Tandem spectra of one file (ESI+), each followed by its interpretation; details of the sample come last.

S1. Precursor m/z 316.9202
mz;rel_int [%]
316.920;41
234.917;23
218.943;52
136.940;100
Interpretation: Probably not a sample metabolite as such: salt cluster ion, C4H9O8PNaK2+. Estimated probability 0.97. Elutes at 28 s.

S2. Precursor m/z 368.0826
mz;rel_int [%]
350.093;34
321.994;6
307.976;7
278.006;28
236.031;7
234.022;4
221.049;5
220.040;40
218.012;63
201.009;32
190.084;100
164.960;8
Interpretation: The ion is C17H19KN3O2S+. This ion alone may not settle the call. Elutes at 29 s.

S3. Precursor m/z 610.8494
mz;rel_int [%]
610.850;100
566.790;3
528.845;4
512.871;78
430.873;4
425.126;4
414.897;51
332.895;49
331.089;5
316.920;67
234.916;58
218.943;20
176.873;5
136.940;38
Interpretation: Reads as inorganic or metal-containing ion. Estimated probability 0.80. Elutes at 27 s.

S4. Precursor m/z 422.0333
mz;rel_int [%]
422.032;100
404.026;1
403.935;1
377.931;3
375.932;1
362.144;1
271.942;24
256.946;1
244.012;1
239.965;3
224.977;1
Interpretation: Formula candidates: C13H18N3O7P2S+ (57% of fragment height). Elutes at 30 s.

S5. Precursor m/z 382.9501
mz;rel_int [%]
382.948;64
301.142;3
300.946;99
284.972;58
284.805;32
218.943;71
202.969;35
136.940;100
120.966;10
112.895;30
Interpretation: Reads as inorganic or metal-containing ion. Estimated probability 0.80. Elutes at 24 s.

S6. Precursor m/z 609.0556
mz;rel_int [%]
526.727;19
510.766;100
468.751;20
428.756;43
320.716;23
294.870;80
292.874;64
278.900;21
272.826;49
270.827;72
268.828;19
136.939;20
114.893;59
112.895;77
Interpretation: Reads as inorganic or metal-containing ion. Estimated probability 0.80. Elutes at 22 s.

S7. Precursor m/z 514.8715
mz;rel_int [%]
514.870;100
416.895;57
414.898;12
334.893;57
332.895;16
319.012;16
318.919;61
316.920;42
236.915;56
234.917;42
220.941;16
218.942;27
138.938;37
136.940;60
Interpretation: Reads as inorganic or metal-containing ion. Estimated probability 0.80. Elutes at 24 s.

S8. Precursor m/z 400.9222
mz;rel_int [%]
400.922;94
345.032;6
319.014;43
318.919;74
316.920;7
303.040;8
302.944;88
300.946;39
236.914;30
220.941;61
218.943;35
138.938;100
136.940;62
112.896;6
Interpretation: Reads as inorganic or metal-containing ion. Estimated probability 0.80. Elutes at 24 s.

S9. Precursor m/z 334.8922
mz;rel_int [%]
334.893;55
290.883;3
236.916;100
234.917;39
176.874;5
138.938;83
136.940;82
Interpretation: Reads as inorganic or metal-containing ion. Estimated probability 0.80. Elutes at 26 s.

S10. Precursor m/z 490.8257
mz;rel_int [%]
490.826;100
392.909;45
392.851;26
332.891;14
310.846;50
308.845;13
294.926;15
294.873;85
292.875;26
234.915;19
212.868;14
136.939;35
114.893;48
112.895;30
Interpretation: Reads as inorganic or metal-containing ion. Estimated probability 0.80. Elutes at 27 s.

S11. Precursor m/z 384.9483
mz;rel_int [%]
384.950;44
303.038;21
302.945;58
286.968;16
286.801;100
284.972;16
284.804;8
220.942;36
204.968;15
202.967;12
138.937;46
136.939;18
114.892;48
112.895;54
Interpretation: Reads as inorganic or metal-containing ion. Estimated probability 0.80. Elutes at 24 s.

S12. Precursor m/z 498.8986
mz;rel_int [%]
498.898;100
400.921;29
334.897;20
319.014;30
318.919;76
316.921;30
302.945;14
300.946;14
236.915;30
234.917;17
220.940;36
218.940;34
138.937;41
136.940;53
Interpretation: Reads as inorganic or metal-containing ion. Estimated probability 0.80. Elutes at 24 s.

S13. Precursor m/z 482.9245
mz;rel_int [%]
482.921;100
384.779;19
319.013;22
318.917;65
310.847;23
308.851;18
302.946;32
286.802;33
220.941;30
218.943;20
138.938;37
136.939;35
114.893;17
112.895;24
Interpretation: Reads as inorganic or metal-containing ion. Estimated probability 0.80. Elutes at 24 s.

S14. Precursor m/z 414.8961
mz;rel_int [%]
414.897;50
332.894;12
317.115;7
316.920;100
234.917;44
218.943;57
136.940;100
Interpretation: Reads as inorganic or metal-containing ion. Estimated probability 0.80. Elutes at 26 s.

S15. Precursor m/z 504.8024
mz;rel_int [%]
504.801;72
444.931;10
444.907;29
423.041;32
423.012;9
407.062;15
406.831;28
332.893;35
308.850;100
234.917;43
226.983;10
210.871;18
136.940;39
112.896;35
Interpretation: Reads as inorganic or metal-containing ion. Estimated probability 0.80. Elutes at 27 s.

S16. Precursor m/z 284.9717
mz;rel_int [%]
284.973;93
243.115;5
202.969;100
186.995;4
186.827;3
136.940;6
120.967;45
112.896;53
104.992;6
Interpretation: Reads as inorganic or metal-containing ion. Estimated probability 0.80. Elutes at 26 s.

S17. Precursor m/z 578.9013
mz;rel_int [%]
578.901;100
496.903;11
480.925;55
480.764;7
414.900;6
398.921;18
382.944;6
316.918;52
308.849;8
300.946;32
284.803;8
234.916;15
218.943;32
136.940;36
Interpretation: Reads as inorganic or metal-containing ion. Estimated probability 0.80. Elutes at 27 s.

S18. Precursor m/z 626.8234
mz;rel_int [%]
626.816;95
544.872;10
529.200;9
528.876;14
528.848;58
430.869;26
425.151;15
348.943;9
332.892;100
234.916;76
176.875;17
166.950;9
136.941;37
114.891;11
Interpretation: Reads as inorganic or metal-containing ion. Estimated probability 0.80. Elutes at 27 s.

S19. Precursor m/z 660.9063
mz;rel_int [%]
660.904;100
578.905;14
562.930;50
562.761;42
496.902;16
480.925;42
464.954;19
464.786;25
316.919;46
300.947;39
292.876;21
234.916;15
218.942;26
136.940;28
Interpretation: Reads as inorganic or metal-containing ion. Estimated probability 0.80. Elutes at 25 s.

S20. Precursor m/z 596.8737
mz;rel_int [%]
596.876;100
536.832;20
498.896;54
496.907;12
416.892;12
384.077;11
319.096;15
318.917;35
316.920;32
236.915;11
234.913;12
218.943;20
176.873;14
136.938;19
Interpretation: Reads as inorganic or metal-containing ion. Estimated probability 0.80. Elutes at 27 s.

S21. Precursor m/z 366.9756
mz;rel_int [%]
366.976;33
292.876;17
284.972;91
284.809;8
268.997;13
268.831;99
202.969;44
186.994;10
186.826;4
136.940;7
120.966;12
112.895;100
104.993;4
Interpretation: Reads as inorganic or metal-containing ion. Estimated probability 0.80. Elutes at 23 s.

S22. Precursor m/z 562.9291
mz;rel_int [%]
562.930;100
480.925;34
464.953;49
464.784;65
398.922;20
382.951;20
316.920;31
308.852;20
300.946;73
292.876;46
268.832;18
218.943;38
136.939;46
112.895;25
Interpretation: Reads as inorganic or metal-containing ion. Estimated probability 0.80. Elutes at 25 s.

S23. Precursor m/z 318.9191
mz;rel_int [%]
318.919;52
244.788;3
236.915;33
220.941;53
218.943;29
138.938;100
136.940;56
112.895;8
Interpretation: Reads as inorganic or metal-containing ion. Estimated probability 0.80. Elutes at 23 s.

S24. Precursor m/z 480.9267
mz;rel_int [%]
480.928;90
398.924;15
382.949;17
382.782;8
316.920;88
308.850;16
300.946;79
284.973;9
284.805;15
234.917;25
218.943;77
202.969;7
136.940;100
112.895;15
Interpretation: Reads as inorganic or metal-containing ion. Estimated probability 0.80. Elutes at 24 s.

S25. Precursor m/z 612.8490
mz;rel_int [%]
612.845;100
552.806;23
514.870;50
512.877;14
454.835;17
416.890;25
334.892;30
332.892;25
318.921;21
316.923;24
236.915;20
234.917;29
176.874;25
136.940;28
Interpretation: Reads as inorganic or metal-containing ion. Estimated probability 0.80. Elutes at 27 s.

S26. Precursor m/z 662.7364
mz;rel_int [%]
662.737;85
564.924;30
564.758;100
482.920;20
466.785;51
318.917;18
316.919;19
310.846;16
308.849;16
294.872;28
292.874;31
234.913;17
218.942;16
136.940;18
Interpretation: Reads as inorganic or metal-containing ion. Estimated probability 0.80. Elutes at 25 s.

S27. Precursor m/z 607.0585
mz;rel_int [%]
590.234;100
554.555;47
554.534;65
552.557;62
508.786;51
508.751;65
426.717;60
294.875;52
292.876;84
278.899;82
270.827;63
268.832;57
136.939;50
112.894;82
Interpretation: Reads as inorganic or metal-containing ion. Estimated probability 0.65. Elutes at 22 s.

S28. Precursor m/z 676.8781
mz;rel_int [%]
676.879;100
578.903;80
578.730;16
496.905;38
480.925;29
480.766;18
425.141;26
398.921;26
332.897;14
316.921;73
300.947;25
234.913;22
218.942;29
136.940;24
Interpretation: Reads as inorganic or metal-containing ion. This scan alone may not settle the call. Estimated probability 0.59. Elutes at 28 s.

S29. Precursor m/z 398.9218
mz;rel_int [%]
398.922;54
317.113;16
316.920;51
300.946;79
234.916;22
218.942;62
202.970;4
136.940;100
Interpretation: Reads as inorganic or metal-containing ion. Estimated probability 0.80. Elutes at 26 s.

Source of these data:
Species named by the depositors: Homo sapiens
Run details: method: reversed-phase LC-MS QTOF positive mode; clinical group: Pre-diabetic; neuropathy: Neuropathy
Project: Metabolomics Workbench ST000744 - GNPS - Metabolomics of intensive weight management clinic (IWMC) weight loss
